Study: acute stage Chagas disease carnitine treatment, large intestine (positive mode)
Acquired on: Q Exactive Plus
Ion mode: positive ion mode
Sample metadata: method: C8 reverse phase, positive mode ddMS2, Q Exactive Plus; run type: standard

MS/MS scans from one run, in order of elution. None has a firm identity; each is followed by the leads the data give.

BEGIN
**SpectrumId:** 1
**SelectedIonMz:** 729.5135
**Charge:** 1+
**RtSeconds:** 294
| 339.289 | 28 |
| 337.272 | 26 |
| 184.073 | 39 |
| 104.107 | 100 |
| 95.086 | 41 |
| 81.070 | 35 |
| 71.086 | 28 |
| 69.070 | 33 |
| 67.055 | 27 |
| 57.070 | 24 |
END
By mass alone: 104.107 C5H14NO+, 95.086 C7H11+, 81.070 C6H9+, 71.086 C5H11+, 69.070 C5H9+, 67.055 C5H7+, 57.070 C4H9+.

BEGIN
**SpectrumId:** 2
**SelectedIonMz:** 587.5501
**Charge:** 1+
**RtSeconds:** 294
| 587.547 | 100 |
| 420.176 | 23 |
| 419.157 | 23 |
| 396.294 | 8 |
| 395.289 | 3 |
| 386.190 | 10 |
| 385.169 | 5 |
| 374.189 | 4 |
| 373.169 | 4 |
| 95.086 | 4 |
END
Tentative composition C36H72N2NaO2+. This ion alone may not settle the call.

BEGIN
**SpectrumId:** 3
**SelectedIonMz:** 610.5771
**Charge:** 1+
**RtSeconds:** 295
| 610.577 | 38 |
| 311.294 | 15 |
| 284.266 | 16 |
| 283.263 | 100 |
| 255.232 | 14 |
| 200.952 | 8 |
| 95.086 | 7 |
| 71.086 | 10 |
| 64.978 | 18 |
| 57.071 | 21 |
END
Composition C38H76NO4+; not identified further.

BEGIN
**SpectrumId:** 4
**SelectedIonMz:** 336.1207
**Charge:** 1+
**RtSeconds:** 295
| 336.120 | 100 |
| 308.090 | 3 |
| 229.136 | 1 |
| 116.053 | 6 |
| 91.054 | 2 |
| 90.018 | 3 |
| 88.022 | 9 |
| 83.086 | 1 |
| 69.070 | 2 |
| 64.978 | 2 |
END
Losses from the precursor: C2H4 to 308.090. By mass alone: 91.054 C7H7+, 83.086 C6H11+, 69.070 C5H9+.

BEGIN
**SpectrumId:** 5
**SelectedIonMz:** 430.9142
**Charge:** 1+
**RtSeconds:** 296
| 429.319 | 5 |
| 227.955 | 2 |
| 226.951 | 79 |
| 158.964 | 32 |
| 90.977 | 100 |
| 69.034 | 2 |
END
Likely inorganic or metal-containing ion.

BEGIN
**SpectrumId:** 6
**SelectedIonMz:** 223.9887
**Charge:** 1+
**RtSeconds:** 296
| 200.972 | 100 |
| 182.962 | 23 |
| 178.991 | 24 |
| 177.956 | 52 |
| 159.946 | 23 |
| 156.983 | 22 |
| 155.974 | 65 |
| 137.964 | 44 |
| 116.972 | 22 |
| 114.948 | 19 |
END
Likely inorganic or metal-containing ion.

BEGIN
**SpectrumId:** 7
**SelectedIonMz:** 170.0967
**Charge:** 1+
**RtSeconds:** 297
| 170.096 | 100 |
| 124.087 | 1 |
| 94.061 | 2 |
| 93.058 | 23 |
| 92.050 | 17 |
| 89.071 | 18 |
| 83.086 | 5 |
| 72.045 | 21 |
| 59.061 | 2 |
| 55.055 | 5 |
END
Composition C12H12N+; not identified further.

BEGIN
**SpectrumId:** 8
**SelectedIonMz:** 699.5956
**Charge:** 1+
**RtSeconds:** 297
| 429.302 | 13 |
| 105.001 | 100 | C3H5O2S+
| 97.102 | 12 | C7H13+
| 85.102 | 18 | C6H13+
| 83.086 | 10 | C6H11+
| 77.006 | 17 | C2H5OS+
| 73.029 | 17 | C3H5O2+
| 71.086 | 34 | C5H11+
| 69.070 | 9 | C5H9+
| 57.071 | 43 | C4H9+
END
Ion C42H83O5S+, likely [M+H]+ of C42H82O5S; structure open.
Ranked candidates for C42H82O5S [M+H]+: octadecyl 3-(3-octadecoxy-3-oxopropyl)sulfinylpropanoate, CCCCCCCCCCCCCCCCCCOC(=O)CCS(=O)CCC(=O)OCCCCCCCCCCCCCCCCCC 0.14; other 0.86

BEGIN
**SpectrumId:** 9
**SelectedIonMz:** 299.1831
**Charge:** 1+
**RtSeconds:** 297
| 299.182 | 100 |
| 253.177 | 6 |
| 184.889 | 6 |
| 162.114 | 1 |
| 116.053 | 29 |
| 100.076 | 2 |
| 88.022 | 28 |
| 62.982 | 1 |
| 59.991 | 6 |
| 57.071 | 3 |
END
Losses from the precursor: CH2O2 to 253.177. By mass alone: 100.076 C5H10NO+, 57.071 C4H9+.

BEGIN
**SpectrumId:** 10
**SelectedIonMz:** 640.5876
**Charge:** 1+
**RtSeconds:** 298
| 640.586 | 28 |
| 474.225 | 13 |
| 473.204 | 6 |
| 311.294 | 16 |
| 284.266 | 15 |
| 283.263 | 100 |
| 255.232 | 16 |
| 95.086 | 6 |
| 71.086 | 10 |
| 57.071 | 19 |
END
Composition C39H78NO5+; not identified further.

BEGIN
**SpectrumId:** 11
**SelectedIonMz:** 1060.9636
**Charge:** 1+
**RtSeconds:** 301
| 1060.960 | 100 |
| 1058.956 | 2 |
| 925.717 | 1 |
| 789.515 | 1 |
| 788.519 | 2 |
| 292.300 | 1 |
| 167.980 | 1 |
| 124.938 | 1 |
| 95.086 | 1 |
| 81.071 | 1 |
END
By mass alone: 95.086 C7H11+, 81.071 C6H9+.

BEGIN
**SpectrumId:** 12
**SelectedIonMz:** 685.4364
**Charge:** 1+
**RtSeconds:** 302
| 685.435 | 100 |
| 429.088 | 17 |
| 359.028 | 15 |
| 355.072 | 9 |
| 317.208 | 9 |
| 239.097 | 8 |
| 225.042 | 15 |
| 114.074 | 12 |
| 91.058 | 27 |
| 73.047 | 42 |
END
Composition C42H63NaO4P+; not identified further. This ion alone may not settle the call.

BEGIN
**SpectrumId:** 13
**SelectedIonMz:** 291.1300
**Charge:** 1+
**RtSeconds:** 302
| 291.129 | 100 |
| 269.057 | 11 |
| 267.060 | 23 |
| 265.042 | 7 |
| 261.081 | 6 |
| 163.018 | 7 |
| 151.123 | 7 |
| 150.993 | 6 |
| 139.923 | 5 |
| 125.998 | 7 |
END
Composition C20H20P+; not identified further.

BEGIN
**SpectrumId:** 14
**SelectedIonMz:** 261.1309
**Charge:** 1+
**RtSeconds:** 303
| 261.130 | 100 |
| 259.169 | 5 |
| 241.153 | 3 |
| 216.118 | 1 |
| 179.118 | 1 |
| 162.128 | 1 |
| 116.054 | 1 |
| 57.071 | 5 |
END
By mass alone: 57.071 C4H9+.

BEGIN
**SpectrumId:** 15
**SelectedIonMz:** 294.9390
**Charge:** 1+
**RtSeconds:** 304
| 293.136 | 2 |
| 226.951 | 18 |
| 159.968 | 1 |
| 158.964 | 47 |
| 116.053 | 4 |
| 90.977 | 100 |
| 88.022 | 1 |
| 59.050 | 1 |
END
Likely inorganic or metal-containing ion.

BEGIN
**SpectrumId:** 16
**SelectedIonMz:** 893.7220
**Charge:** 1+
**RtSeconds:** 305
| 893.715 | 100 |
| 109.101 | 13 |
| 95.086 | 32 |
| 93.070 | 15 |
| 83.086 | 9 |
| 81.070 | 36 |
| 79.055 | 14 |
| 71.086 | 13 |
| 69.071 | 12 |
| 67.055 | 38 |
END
By mass alone: 109.101 C8H13+, 95.086 C7H11+, 93.070 C7H9+, 83.086 C6H11+, 81.070 C6H9+, 79.055 C6H7+, 71.086 C5H11+, 69.071 C5H9+, 67.055 C5H7+.

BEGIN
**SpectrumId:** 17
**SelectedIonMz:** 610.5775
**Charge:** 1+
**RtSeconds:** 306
| 610.577 | 42 | precursor
| 311.294 | 15 | C20H39O2+
| 284.267 | 18 |
| 283.263 | 100 | C18H35O2+
| 255.232 | 19 | C16H31O2+
| 200.951 | 7 |
| 95.086 | 8 | C7H11+
| 71.086 | 12 | C5H11+
| 64.978 | 13 |
| 57.071 | 21 | C4H9+
END
Composition C38H76NO4+; not identified further.
Ranked candidates for C38H76NO4 [M]+: bis(2-hexadecanoyloxyethyl)-dimethylazanium, CCCCCCCCCCCCCCCC(=O)OCC[N+](C)(C)CCOC(=O)CCCCCCCCCCCCCCC 0.30; other 0.70

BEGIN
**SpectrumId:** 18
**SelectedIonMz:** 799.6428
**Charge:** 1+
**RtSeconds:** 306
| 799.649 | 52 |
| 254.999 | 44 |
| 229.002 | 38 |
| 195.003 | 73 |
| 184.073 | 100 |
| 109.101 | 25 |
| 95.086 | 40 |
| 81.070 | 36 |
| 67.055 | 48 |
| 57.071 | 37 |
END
Tentative composition C46H89NO7P+. The selected precursor is its M+1 isotope peak.

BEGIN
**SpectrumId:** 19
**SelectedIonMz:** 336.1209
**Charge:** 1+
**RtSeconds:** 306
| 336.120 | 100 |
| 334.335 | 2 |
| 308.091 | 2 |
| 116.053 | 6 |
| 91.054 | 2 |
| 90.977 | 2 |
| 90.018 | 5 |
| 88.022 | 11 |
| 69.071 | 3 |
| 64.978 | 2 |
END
Tentative composition C18H19NNaO4+. This ion alone may not settle the call.

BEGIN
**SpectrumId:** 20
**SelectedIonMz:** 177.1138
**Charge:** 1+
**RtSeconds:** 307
| 177.113 | 100 | precursor
| 175.098 | 27 |
| 148.112 | 29 |
| 137.082 | 72 | C6H9N4+
| 136.087 | 62 | C7H10N3+
| 119.049 | 51 |
| 95.061 | 47 | C5H7N2+
| 91.055 | 43 | C7H7+
| 88.022 | 77 |
| 58.066 | 33 | C3H8N+
END
Composition C9H13N4+; not identified further.

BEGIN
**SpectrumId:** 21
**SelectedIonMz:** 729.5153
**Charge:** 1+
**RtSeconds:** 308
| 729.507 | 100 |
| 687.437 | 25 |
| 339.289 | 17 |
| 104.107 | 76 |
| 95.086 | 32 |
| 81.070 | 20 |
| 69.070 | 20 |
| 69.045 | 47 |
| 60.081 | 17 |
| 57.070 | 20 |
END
By mass alone: 104.107 C5H14NO+, 95.086 C7H11+, 81.070 C6H9+, 69.070 C5H9+, 69.045 C3H5N2+, 60.081 C3H10N+, 57.070 C4H9+.

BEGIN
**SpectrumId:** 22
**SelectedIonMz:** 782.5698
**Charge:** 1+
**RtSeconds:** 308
| 780.634 | 9 |
| 184.073 | 11 |
| 146.982 | 7 | C2H5NaO4P+
| 132.102 | 16 | C6H14NO2+
| 105.111 | 9 |
| 104.107 | 100 | C5H14NO+
| 86.097 | 15 | C5H12N+
| 73.029 | 13 | C3H5O2+
| 67.055 | 4 |
| 60.081 | 18 | C3H10N+
END
Tentative composition C42H82NNaO8P+. This scan alone may not settle the call.

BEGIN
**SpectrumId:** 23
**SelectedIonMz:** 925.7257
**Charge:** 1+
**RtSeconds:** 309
| 925.725 | 100 | precursor
| 923.735 | 9 |
| 95.086 | 20 | C7H11+
| 93.070 | 10 | C7H9+
| 91.054 | 15 | C7H7+
| 81.070 | 25 | C6H9+
| 79.055 | 12 | C6H7+
| 71.086 | 8 | C5H11+
| 69.070 | 10 | C5H9+
| 67.055 | 26 | C5H7+
END
Tentative composition C59H98NaO6+.

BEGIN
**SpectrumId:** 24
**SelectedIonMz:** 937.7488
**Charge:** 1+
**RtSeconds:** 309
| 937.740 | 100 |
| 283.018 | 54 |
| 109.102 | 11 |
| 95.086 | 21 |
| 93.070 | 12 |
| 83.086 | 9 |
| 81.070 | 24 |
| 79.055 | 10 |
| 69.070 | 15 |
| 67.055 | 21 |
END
By mass alone: 109.102 C8H13+, 95.086 C7H11+, 93.070 C7H9+, 83.086 C6H11+, 81.070 C6H9+, 79.055 C6H7+, 69.070 C5H9+, 67.055 C5H7+.

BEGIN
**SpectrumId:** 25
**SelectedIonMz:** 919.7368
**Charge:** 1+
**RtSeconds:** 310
| 919.732 | 100 | precursor
| 917.719 | 38 |
| 575.503 | 39 |
| 95.086 | 54 | C7H11+
| 93.070 | 34 | C7H9+
| 91.054 | 26 | C7H7+
| 81.070 | 67 | C6H9+
| 79.055 | 31 | C6H7+
| 69.071 | 29 | C5H9+
| 67.055 | 68 | C5H7+
END
Tentative composition C57H100NaO7+.

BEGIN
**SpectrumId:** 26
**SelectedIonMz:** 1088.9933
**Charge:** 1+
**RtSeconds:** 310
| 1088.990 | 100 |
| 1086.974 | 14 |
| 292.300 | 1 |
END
Composition C70H131NNaO5+; not identified further. This ion alone may not settle the call.

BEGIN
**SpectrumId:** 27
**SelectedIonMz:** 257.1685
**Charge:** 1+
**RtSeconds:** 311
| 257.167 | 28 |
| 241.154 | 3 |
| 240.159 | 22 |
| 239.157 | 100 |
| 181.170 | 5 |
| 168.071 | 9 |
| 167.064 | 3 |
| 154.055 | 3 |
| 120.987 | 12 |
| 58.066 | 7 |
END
Losses from the precursor: H2O to 239.157. By mass alone: 58.066 C3H8N+.

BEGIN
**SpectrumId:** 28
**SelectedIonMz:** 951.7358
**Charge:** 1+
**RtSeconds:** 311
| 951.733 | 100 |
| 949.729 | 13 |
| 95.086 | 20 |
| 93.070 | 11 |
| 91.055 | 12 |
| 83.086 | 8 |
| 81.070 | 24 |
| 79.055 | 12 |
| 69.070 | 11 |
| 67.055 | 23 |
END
By mass alone: 95.086 C7H11+, 93.070 C7H9+, 91.055 C7H7+, 83.086 C6H11+, 81.070 C6H9+, 79.055 C6H7+, 69.070 C5H9+, 67.055 C5H7+.

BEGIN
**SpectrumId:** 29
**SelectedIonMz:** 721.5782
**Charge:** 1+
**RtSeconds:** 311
| 721.576 | 48 | precursor
| 579.533 | 1 |
| 399.273 | 4 |
| 398.277 | 20 |
| 397.274 | 100 | C26H37O3+
| 347.292 | 5 |
| 95.086 | 1 |
| 67.054 | 1 |
| 59.061 | 5 |
| 57.070 | 1 |
END
Tentative composition C47H77O5+. This scan alone may not settle the call.

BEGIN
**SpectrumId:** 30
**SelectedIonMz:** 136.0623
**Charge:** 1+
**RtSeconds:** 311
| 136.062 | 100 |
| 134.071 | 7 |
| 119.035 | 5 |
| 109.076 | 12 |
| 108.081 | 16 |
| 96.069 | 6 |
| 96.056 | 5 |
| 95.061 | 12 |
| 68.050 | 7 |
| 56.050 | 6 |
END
Composition C5H6N5+; not identified further.

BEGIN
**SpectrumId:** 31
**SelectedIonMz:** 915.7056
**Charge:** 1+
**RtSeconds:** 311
| 915.711 | 100 | precursor
| 913.734 | 30 |
| 317.207 | 21 |
| 109.102 | 13 | C8H13+
| 95.086 | 34 | C7H11+
| 93.070 | 21 | C7H9+
| 81.070 | 46 | C6H9+
| 79.055 | 25 | C6H7+
| 69.071 | 17 | C5H9+
| 67.055 | 42 | C5H7+
END
Ion C57H96NaO7+, likely [M+Na]+ of C57H96O7; structure open.

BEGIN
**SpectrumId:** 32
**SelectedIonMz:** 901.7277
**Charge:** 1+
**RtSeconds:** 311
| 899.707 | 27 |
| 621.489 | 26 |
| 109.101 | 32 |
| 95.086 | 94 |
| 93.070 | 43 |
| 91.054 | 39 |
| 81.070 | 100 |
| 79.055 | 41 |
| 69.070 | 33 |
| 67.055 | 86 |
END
By mass alone: 109.101 C8H13+, 95.086 C7H11+, 93.070 C7H9+, 91.054 C7H7+, 81.070 C6H9+, 79.055 C6H7+, 69.070 C5H9+, 67.055 C5H7+.

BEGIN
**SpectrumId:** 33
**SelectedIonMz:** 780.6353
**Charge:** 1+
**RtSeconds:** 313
| 780.635 | 13 | precursor
| 146.982 | 3 |
| 132.102 | 17 | C6H14NO2+
| 105.111 | 4 |
| 104.107 | 100 | C5H14NO+
| 86.097 | 10 | C5H12N+
| 73.029 | 13 | C3H5O2+
| 67.055 | 3 |
| 60.081 | 17 | C3H10N+
| 58.066 | 3 |
END
Ion C46H86NO8+, likely [M]+ of C46H86NO8; structure open.

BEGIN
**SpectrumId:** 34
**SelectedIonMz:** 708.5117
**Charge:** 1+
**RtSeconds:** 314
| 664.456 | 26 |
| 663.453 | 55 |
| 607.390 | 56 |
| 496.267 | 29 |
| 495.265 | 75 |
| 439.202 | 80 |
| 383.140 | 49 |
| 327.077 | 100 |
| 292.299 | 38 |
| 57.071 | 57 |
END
Losses from the precursor: C2H7N to 663.453.
